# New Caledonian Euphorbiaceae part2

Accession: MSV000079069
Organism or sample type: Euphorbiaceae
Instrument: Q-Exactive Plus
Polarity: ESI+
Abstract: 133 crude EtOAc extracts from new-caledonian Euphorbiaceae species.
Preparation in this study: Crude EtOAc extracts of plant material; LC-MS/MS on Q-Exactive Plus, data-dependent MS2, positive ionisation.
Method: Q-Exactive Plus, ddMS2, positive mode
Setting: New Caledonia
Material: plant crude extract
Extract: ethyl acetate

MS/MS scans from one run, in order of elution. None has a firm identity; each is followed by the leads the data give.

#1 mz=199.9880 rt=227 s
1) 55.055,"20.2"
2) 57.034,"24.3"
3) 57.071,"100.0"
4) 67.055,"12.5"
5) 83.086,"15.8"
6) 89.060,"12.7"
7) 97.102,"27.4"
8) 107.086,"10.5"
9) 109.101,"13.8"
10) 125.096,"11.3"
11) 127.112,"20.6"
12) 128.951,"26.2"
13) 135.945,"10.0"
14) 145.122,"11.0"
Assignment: Probably not a sample metabolite as such: iron adduct ion, FeC5H8N2O3+. This scan alone may not settle the call.

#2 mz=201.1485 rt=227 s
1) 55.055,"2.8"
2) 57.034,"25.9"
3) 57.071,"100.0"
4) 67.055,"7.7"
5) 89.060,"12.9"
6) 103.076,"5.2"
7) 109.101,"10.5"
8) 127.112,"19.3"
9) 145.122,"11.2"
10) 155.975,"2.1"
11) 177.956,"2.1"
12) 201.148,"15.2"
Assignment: Small ions: 145.122 C8H17O2+, 127.112 C8H15O+, 109.101 C8H13+, 103.076 C5H11O2+, 89.060 C4H9O2+, 67.055 C5H7+. No formula scored well. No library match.

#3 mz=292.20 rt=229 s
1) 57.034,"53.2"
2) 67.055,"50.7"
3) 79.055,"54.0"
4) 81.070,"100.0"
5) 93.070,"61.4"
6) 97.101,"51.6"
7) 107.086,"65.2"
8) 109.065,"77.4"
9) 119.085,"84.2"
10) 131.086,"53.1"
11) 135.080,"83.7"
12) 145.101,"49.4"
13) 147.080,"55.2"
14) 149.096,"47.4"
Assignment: Ion formula probably C18H27O3+. What was isolated is the M+1 isotope of that ion.
